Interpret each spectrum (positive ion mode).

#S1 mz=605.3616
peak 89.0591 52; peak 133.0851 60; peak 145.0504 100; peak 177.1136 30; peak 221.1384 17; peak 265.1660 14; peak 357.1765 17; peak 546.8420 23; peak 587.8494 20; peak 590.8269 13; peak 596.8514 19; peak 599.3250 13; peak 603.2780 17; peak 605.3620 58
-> Low-mass fragments fit 145.0504 C7H5N4+, 89.0591 C4H9O2+. Commonly read as 89.0591 (polyethylene glycol unit), though other structures fit. Formula: undetermined. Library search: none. Observed at 3.8 min.

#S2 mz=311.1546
peak 109.0438 19 = C7H6F+; peak 110.0483 8; peak 116.0506 5 = C5H7FNO+ (loss of C14H13N); peak 166.0645 5 = C12H8N+ (loss of C7H12FNO); peak 221.0667 6; peak 227.0715 5; peak 234.0724 8; peak 246.0707 8; peak 247.0793 6 = C17H10FN+•; peak 262.1015 42 = C18H13FN+ (loss of CH7NO); peak 263.1020 6; peak 292.2303 8; peak 293.1456 11; peak 311.1535 100 = C19H20FN2O+ precursor
-> Tentatively N-desmethyl-citalopram, CNCCCC1(c2ccc(F)cc2)OCc2cc(C#N)ccc21 (C19H19FN2O, [M+H]+). A better scan would help confirm this. Confidence 0.53. Observed at 3.9 min.
Chance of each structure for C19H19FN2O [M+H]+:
  N-desmethyl-citalopram, CNCCCC1(c2ccc(F)cc2)OCc2cc(C#N)ccc21: 0.53
  [C-]#[N+]c1ccc2c(c1)COC2(CCCNC)c1ccc(F)cc1: 0.22
  none of these: 0.25

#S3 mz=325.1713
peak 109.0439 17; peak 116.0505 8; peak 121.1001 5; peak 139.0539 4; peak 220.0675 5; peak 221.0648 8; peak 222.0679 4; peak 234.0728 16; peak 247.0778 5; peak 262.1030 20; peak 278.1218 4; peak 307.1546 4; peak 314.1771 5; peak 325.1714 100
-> Tentatively Citalopram, CN(C)CCCC1(c2ccc(F)cc2)OCc2cc(C#N)ccc21 (C20H21FN2O, [M+H]+). Observed at 3.9 min.

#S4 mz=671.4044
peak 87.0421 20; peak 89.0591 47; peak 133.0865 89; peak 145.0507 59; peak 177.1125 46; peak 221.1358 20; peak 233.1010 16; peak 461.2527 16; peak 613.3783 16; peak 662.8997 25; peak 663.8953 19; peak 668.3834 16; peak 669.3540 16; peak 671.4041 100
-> Low-mass fragments fit 145.0507 C7H5N4+, 89.0591 C4H9O2+. Commonly read as 89.0591 (polyethylene glycol unit), though other structures fit. Formula: undetermined. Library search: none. Observed at 3.9 min.

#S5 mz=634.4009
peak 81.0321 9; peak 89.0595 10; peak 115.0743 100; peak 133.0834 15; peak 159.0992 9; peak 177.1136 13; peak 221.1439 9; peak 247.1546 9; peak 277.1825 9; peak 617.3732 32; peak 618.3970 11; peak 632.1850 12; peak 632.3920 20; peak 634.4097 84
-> Precursor loses NH3 to 617.3732. Low-mass fragments fit 89.0595 C4H9O2+. Formula: undetermined. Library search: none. Observed at 3.9 min.

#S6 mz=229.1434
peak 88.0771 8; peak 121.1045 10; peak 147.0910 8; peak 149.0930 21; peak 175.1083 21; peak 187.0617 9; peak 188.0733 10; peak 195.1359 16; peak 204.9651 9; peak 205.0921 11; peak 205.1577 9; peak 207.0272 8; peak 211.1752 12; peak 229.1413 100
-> Low-mass fragments fit 147.0910 C9H11N2+. Formula: undetermined. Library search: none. Observed at 3.9 min.

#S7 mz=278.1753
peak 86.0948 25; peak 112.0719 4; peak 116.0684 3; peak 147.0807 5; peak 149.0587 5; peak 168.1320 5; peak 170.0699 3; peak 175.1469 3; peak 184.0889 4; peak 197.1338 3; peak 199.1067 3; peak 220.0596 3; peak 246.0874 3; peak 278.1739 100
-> Ion formula C16H24NO3+; adduct and structure open. A better scan would help confirm this. Observed at 4.0 min.

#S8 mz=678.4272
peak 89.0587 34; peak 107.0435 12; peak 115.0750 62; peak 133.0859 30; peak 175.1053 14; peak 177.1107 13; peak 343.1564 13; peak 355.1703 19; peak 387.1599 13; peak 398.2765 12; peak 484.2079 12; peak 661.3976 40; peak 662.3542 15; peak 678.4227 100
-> Precursor loses NH3 to 661.3976. Low-mass fragments fit 133.0859 C6H13O3+, 115.0750 C6H11O2+. Commonly read as 133.0859 (polyethylene glycol unit), though other structures fit. Formula: undetermined. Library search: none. Observed at 4.0 min.

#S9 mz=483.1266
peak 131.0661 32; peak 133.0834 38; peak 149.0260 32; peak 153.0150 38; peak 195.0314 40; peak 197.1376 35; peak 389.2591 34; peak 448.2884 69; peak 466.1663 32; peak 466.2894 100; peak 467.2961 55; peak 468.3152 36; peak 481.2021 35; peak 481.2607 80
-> Formula: undetermined. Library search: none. Observed at 4.0 min.

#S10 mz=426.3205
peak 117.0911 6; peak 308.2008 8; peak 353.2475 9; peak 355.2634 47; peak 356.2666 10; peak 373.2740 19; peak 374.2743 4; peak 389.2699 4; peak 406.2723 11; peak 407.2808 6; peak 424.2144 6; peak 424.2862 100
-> Tentative composition C24H44NO5+. Observed at 4.2 min.

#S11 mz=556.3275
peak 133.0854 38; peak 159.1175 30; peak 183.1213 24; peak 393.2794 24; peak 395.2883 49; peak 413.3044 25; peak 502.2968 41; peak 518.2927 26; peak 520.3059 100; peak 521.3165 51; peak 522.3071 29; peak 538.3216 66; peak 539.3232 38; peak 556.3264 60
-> Tentative composition C32H46NO7+. Observed at 4.2 min.

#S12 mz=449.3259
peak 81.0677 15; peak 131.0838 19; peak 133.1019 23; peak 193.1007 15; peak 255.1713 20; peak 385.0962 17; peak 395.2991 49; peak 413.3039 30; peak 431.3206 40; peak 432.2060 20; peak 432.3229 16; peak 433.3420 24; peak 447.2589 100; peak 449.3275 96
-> Tentative composition C27H45O5+. Observed at 4.3 min.

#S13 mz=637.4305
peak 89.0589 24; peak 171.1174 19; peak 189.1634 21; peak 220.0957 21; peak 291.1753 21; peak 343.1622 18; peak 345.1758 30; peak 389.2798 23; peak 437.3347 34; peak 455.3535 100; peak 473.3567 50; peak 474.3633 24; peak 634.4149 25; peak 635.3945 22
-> Low-mass fragments fit 89.0589 C4H9O2+. Commonly read as 89.0589 (polyethylene glycol unit), though other structures fit. Formula: undetermined. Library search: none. Observed at 4.4 min.

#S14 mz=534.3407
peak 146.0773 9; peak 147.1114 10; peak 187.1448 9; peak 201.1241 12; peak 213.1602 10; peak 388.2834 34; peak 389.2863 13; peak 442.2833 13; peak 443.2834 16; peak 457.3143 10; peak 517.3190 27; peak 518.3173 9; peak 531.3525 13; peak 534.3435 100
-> Precursor loses C6H10O4 to 388.2834. Formula: undetermined. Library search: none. Observed at 4.5 min.

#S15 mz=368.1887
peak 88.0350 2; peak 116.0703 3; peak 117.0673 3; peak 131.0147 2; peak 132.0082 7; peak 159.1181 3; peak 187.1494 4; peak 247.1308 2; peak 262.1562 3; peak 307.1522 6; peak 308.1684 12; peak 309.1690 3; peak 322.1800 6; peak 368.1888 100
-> Tentative composition C19H30NO4S+. A better scan would help confirm this. Observed at 4.5 min.

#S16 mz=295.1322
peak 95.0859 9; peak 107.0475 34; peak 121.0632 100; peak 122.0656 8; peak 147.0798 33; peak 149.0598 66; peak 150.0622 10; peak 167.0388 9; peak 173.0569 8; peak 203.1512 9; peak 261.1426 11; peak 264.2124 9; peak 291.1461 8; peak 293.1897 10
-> Ion formula C19H19O3+; adduct and structure open. A better scan would help confirm this. Observed at 4.5 min.

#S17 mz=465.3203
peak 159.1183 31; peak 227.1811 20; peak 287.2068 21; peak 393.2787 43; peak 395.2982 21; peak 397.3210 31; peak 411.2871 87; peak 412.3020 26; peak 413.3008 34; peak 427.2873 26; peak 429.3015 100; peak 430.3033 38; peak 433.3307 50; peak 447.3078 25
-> Tentative composition C27H45O6+. Observed at 4.6 min.

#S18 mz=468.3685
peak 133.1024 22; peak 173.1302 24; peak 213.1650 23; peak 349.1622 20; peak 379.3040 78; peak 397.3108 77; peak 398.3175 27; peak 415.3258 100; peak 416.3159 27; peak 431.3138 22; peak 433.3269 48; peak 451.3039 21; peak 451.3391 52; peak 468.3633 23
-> Tentative composition C27H50NO5+. Some main peaks are unassigned, so the spectrum may be mixed. Observed at 4.6 min.

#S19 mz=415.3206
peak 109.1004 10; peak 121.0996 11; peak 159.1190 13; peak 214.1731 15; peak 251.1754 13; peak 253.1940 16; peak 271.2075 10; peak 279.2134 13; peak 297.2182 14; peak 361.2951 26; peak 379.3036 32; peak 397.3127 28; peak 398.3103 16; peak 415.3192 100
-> Low-mass fragments fit 109.1004 C8H13+. Formula: undetermined. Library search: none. Observed at 4.6 min.

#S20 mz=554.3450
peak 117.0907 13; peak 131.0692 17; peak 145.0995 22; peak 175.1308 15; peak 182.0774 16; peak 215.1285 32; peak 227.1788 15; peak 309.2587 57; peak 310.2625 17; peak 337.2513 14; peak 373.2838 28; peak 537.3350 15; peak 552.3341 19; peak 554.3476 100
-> Low-mass fragments fit 117.0907 C6H13O2+. Formula: undetermined. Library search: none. Observed at 4.9 min.

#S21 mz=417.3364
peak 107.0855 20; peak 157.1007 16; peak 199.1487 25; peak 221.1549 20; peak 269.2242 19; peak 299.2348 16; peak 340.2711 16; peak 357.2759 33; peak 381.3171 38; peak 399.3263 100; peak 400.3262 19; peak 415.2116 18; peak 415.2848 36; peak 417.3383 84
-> Precursor loses H2O to 399.3263. Low-mass fragments fit 157.1007 C12H13+, 107.0855 C8H11+. Formula: undetermined. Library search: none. Observed at 4.9 min.

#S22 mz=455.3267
peak 171.1382 6 = C10H19O2+; peak 172.1379 1; peak 313.2317 1; peak 339.2437 2 = C22H31N2O+ (loss of C6H12O2); peak 391.3044 1; peak 393.3238 2 = C27H41N2+ (loss of CH2O3); peak 413.2640 2; peak 414.2584 1; peak 419.3109 2; peak 437.3169 15 = C28H41N2O2+ (loss of H2O); peak 438.3198 6; peak 439.3271 1; peak 453.2568 1; peak 455.3266 100 = C28H43N2O3+ precursor
-> Tentative composition C28H43N2O3+. Confidence 0.53. Observed at 5.0 min.

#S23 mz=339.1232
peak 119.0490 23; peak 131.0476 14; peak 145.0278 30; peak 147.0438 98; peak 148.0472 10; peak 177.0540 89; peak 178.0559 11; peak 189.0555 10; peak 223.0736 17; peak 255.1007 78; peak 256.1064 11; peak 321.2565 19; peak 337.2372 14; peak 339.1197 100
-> Formula: undetermined. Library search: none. Observed at 5.1 min.

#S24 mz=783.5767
peak 171.1360 5; peak 309.2557 4 = C23H33+; peak 337.2535 9; peak 339.2704 9; peak 355.2628 30 = C24H35O2+; peak 356.2679 8; peak 357.2786 100 = C24H37O2+; peak 358.2824 27; peak 373.2733 25 = C24H37O3+; peak 374.2770 6; peak 375.2894 36 = C24H39O3+; peak 376.2932 12; peak 391.2832 44 = C24H39O4+; peak 392.2888 9
-> Tentative composition C48H79O8+. Confidence 0.59. Observed at 5.1 min.
Chance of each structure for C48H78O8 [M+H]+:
  CC(CCC(=O)OC1CCC2(C)C(C1)CC(O)C1C2CC(O)C2(C)C(C(C)CCC(=O)O)CCC12)C1CCC2C3CCC4CC(O)CCC4(C)C3CC(O)C12C: 0.29
  CC(CCC(=O)O)C1CCC2C3C(O)CC4CC(OC(=O)CCC(C)C5CCC6C7C(O)CC8CC(O)CCC8(C)C7CC(O)C56C)CCC4(C)C3CCC12C: 0.14
  CC(CCC(=O)OC1CCC2(C)C(C1)CC(O)C1C2CC(O)C2(C)C(C(C)CCC(=O)O)CCC12)C1CCC2C3C(O)CC4CC(O)CCC4(C)C3CCC12C: 0.04
  none of these: 0.53

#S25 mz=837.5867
peak 253.1953 14 = C19H25+; peak 309.2578 15 = C23H33+; peak 325.2532 15 = C23H33O+; peak 371.2594 35; peak 389.2697 42; peak 391.2834 18 = C24H39O4+; peak 395.2935 77 = C27H39O2+; peak 396.2953 21; peak 413.3046 100 = C27H41O3+; peak 414.3106 18; peak 431.3170 50; peak 432.3267 18; peak 449.3269 82 = C27H45O5+; peak 450.3293 33
-> Tentative composition C51H81O9+. Confidence 0.51. Observed at 5.3 min.

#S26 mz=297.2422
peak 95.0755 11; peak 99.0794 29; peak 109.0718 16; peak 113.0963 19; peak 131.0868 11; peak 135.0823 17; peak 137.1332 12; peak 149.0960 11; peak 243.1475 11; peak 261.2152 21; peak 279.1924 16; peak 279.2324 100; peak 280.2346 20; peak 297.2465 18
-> Ion formula C18H33O3+; adduct and structure open. Observed at 5.3 min.

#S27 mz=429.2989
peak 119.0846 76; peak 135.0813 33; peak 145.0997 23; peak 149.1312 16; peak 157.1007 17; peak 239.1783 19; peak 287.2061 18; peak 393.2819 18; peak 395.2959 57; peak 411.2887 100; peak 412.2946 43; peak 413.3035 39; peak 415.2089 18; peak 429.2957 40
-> Ion formula C27H41O4+; adduct and structure open. Observed at 5.3 min.

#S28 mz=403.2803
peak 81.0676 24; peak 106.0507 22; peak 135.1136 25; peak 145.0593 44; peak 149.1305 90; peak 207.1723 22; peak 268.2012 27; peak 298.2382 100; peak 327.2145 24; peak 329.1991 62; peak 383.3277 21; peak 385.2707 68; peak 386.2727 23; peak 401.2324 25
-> Tentative composition C20H39N2O6+. A better scan would help confirm this. Observed at 5.4 min.

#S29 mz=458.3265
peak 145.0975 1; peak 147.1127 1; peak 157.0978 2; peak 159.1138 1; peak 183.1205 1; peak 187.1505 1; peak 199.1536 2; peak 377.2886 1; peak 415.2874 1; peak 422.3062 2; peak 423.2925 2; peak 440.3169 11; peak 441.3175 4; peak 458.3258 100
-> Ion formula C28H44NO4+; adduct and structure open. Observed at 5.5 min.

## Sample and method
Sample origin: Homo sapiens
Instrument: maXis
Study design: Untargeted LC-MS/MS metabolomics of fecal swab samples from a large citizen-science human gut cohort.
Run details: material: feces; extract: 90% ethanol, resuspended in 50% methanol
Project: AmericanGut3K dataset
Keywords: Fecal
Repository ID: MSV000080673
